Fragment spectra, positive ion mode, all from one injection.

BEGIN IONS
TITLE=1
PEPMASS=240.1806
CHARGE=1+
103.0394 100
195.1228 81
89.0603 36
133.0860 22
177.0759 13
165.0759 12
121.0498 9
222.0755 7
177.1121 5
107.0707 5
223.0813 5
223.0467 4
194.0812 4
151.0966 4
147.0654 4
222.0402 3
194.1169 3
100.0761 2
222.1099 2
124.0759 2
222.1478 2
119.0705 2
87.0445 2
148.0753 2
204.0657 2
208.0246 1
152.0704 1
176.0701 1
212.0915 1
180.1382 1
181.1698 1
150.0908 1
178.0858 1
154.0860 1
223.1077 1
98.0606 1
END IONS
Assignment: C10H26NO5+; most likely C10H22O5 as [M+NH4]+. No structure assigned. Confidence 0.81. Eluted at 89 s.
Fragment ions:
- 89.0603 C4H9O2+
- 103.0394 C4H7O3+
- 107.0707 C4H11O3+
- 121.0498 C4H9O4+
- 177.1121 C8H17O4+ (C2H9NO lost)
- 195.1228 C8H19O5+ (C2H7N lost)

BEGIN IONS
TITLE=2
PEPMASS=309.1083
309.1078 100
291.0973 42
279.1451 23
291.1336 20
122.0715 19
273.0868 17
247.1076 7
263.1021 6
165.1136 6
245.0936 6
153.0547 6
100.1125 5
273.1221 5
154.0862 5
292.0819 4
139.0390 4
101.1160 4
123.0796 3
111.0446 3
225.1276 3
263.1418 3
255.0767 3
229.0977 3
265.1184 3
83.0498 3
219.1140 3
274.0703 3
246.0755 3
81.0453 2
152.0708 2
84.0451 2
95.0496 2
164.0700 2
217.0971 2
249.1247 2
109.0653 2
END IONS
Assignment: Ion formula probably C14H17N2O6+. Confidence 0.84. Eluted at 88 s.
Fragment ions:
- 81.0453 C4H5N2+
- 83.0498 C5H7O+
- 84.0451 C4H6NO+
- 95.0496 C6H7O+
- 109.0653 C7H9O+
- 111.0446 C6H7O2+
- 139.0390 C7H7O3+
- 152.0708 C8H10NO2+
- 153.0547 C8H9O3+
- 154.0862 C8H12NO2+
- 164.0700 C9H10NO2+
- 217.0971 C12H13N2O2+ (C2H4O4 lost)
- 219.1140 C12H15N2O2+ (C2H2O4 lost)
- 229.0977 C13H13N2O2+ (CH4O4 lost)
- 246.0755 C13H12NO4+ (CH5NO2 lost)
- 247.1076 C13H15N2O3+ (CH2O3 lost)
- 255.0767 C14H11N2O3+ (3 H2O lost)
- 263.1021 C13H15N2O4+ (CH2O2 lost)
- 265.1184 C13H17N2O4+ (CO2 lost)
- 273.0868 C14H13N2O4+ (2 H2O lost)
- 274.0703 C14H12NO5+ (H2O + NH3 lost)
- 291.0973 C14H15N2O5+ (H2O lost)
- 292.0819 C14H14NO6+ (NH3 lost)
- 309.1078 precursor

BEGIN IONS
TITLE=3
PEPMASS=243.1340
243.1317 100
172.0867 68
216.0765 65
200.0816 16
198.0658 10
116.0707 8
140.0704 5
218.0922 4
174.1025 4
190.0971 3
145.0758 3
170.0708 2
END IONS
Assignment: Ion formula probably C11H19N2O4+. This ion alone may not settle the call. Eluted at 86 s.

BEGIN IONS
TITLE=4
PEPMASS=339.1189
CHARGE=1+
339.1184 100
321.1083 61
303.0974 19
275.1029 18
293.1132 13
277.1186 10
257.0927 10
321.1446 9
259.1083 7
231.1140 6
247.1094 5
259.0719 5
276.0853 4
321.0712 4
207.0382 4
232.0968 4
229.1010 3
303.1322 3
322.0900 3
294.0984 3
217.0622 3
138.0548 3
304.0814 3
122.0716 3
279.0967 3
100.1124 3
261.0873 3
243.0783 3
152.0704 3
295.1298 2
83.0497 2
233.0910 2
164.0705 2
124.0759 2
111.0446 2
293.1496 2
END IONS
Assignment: C15H19N2O7+; most likely C15H18N2O7 as [M+H]+. No structure assigned. Confidence 0.70. Eluted at 87 s.
Fragment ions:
- 100.1124 C6H14N+
- 138.0548 C7H8NO2+
- 152.0704 C8H10NO2+
- 231.1140 C13H15N2O2+
- 232.0968 C13H14NO3+
- 257.0927 C14H13N2O3+ (CH6O4 lost)
- 259.0719 C13H11N2O4+ (C2H8O3 lost)
- 259.1083 C14H15N2O3+ (CH4O4 lost)
- 261.0873 C13H13N2O4+ (C2H6O3 lost)
- 275.1029 C14H15N2O4+ (CH2O2 + H2O lost)
- 277.1186 C14H17N2O4+ (CH2O3 lost)
- 293.1132 C14H17N2O5+ (CH2O2 lost)
- 294.0984 C14H16NO6+ (CH3NO lost)
- 303.0974 C15H15N2O5+ (2 H2O lost)
- 304.0814 C15H14NO6+ (H2O + NH3 lost)
- 321.1083 C15H17N2O6+ (H2O lost)
- 339.1184 precursor

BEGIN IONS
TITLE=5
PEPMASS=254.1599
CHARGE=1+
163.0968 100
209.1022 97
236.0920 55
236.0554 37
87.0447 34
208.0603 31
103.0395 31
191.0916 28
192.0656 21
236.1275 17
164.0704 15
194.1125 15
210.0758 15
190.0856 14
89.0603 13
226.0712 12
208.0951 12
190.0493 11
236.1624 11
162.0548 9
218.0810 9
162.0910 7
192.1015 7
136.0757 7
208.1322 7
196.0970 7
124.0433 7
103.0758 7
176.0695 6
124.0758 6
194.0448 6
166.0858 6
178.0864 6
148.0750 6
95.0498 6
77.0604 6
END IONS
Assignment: C10H24NO6+; most likely C10H20O6 as [M+NH4]+. No structure assigned. Confidence 0.77. Eluted at 88 s.
Fragment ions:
- 77.0604 C3H9O2+
- 87.0447 C4H7O2+
- 89.0603 C4H9O2+
- 95.0498 C6H7O+
- 103.0395 C4H7O3+
- 103.0758 C5H11O2+
- 163.0968 C7H15O4+ (C3H9NO2 lost)
- 166.0858 C9H12NO2+ (CH12O4 lost)
- 191.0916 C8H15O5+ (C2H9NO lost)
- 209.1022 C8H17O6+ (C2H7N lost)

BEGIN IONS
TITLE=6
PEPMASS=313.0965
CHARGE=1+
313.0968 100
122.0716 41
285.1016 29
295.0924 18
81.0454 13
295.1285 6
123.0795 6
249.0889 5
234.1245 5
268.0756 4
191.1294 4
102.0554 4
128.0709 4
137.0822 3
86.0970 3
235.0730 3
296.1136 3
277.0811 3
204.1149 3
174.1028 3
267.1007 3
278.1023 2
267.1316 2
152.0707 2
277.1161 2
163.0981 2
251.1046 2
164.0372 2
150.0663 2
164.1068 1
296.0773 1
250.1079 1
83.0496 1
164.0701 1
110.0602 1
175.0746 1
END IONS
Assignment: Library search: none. No formula scored well. Losses from the precursor: CO to 285.1016, CH3NO to 268.0756. Fragments with one fitting formula: 174.1028 C10H12N3+, 137.0822 C6H9N4+, 128.0709 C6H10NO2+, 122.0716 C6H8N3+, 102.0554 C4H8NO2+, 86.0970 C5H12N+. Eluted at 92 s.

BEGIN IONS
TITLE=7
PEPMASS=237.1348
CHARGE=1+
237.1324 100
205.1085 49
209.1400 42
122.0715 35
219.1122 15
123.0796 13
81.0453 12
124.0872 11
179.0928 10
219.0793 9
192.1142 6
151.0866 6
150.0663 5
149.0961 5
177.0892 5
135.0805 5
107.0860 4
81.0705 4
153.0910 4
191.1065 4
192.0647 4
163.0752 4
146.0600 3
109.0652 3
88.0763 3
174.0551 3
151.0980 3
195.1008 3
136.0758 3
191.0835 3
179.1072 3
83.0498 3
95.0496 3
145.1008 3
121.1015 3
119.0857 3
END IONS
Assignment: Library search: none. Formula candidates: C11H17N4O2+ (score 0.40, explains 70%). Losses from the precursor: CO to 209.1400, CH4O to 205.1085, CH3NO to 192.1142. Fragments with one fitting formula: 151.0980 C7H11N4+, 151.0866 C8H11N2O+, 136.0758 C8H10NO+, 124.0872 C6H10N3+, 122.0715 C6H8N3+, 119.0857 C9H11+, 107.0860 C8H11+. Eluted at 86 s.

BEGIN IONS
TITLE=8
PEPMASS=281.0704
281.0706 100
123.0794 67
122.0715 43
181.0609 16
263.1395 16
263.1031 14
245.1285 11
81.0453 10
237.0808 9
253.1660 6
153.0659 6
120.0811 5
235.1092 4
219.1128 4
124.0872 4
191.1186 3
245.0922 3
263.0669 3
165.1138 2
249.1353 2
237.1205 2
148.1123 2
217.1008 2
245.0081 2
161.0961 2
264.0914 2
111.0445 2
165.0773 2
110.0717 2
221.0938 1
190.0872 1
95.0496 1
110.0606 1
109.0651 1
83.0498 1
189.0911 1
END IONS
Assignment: Ion formula probably C11H13N4O3S+. Confidence 0.90. Eluted at 95 s.
Fragment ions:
- 81.0453 C4H5N2+
- 120.0811 C8H10N+
- 122.0715 C6H8N3+
- 124.0872 C6H10N3+
- 153.0659 C7H9N2O2+
- 181.0609 C8H9N2O3+
- 237.0808 C10H13N4OS+ (CO2 lost)
- 281.0706 precursor

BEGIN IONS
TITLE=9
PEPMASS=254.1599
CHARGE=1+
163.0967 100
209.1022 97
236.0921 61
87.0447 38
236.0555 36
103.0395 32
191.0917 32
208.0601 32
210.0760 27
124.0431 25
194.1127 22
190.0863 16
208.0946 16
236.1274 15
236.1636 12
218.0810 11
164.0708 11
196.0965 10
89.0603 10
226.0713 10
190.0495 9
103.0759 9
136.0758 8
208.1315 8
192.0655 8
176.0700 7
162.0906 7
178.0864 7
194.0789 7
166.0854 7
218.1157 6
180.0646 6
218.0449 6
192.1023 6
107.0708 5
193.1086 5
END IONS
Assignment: C10H24NO6+; most likely C10H20O6 as [M+NH4]+. No structure assigned. Confidence 0.77. Eluted at 94 s.
Fragment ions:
- 87.0447 C4H7O2+
- 89.0603 C4H9O2+
- 103.0395 C4H7O3+
- 103.0759 C5H11O2+
- 107.0708 C4H11O3+
- 163.0967 C7H15O4+ (C3H9NO2 lost)
- 191.0917 C8H15O5+ (C2H9NO lost)
- 209.1022 C8H17O6+ (C2H7N lost)

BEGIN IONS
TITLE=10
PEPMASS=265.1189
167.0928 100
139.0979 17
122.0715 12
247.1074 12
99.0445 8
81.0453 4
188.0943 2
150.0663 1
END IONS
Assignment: Ion formula probably C13H17N2O4+. A better scan would help confirm this. Eluted at 89 s.

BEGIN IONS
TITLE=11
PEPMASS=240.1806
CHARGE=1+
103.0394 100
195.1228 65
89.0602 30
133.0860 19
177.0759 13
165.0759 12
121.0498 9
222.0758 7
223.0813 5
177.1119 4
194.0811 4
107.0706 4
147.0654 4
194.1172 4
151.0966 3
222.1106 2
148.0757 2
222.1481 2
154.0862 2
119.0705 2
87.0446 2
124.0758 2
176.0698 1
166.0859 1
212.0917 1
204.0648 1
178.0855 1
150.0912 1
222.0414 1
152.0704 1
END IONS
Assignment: C10H26NO5+; most likely C10H22O5 as [M+NH4]+. No structure assigned. Confidence 0.81. Eluted at 95 s.
Fragment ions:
- 89.0602 C4H9O2+
- 103.0394 C4H7O3+
- 107.0706 C4H11O3+
- 121.0498 C4H9O4+
- 177.1119 C8H17O4+ (C2H9NO lost)
- 195.1228 C8H19O5+ (C2H7N lost)

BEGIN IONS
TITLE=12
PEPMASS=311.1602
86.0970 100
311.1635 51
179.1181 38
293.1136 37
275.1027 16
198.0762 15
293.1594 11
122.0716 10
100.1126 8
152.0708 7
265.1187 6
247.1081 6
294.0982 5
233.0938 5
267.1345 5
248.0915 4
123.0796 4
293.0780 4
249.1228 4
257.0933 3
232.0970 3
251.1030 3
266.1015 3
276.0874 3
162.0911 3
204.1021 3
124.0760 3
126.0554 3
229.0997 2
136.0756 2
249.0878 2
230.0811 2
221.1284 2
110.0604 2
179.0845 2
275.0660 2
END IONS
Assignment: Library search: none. No formula scored well. Losses from the precursor: C5H8O4 to 179.1181. Fragments with one fitting formula: 152.0708 C8H10NO2+, 122.0716 C6H8N3+, 100.1126 C6H14N+. Eluted at 82 s.

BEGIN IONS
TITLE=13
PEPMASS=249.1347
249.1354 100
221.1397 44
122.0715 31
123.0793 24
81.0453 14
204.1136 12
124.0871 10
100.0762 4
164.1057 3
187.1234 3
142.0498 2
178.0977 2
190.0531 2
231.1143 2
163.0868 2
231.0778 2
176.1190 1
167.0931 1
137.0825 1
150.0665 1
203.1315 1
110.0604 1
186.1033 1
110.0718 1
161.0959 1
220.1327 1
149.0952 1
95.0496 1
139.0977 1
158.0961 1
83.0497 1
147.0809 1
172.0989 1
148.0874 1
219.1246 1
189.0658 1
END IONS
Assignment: C12H17N4O2+; most likely C12H16N4O2 as [M+H]+. No structure assigned. Likely class: Diazines. Confidence 0.85. Eluted at 85 s.
Candidates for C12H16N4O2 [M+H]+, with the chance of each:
- CC(=CC=CO)N(C=O)Cc1cnc(C)nc1N (in silico) 0.13
- not listed 0.87
Fragment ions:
- 81.0453 C4H5N2+
- 100.0762 C5H10NO+
- 122.0715 C6H8N3+
- 124.0871 C6H10N3+
- 178.0977 C9H12N3O+ (C3H5NO lost)
- 204.1136 C11H14N3O+ (CH3NO lost)
- 249.1354 precursor

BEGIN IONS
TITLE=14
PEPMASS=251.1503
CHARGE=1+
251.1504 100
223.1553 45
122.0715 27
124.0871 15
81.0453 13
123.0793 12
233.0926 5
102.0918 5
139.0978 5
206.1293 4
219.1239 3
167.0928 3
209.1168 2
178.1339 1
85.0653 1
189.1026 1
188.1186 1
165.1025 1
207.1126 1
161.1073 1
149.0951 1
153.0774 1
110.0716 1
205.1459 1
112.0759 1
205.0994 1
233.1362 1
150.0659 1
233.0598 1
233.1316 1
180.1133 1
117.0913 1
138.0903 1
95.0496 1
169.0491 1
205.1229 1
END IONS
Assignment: C12H19N4O2+; most likely C12H18N4O2 as [M+H]+. No structure assigned. Confidence 0.76. Eluted at 85 s.
Candidates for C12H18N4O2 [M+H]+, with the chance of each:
- CC(=CCCO)N(C=O)Cc1cnc(C)nc1N 0.30
- CCC(=O)C(C)N(C=O)Cc1cnc(C)nc1N (in silico) 0.06
- not listed 0.64
Fragment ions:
- 81.0453 C4H5N2+
- 102.0918 C5H12NO+
- 122.0715 C6H8N3+
- 124.0871 C6H10N3+
- 139.0978 C6H11N4+
- 167.0928 C7H11N4O+ (C5H8O lost)
- 206.1293 C11H16N3O+ (CH3NO lost)
- 219.1239 C11H15N4O+ (CH4O lost)
- 223.1553 C11H19N4O+ (CO lost)
- 251.1504 precursor

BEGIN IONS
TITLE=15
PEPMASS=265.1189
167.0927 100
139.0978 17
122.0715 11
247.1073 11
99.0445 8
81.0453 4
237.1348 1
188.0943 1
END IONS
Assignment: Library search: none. No formula scored well. Fragments with one fitting formula: 139.0978 C6H11N4+, 122.0715 C6H8N3+, 99.0445 C5H7O2+. Eluted at 83 s.

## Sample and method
Source given for the study: Bacillariophyta
Acquired on: Q Exactive
Preparation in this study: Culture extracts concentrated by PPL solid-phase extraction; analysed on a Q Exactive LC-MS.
Extract: PPL solid-phase extraction
Study: Non-targeted metabolomics of diatom culture extracts
Accession: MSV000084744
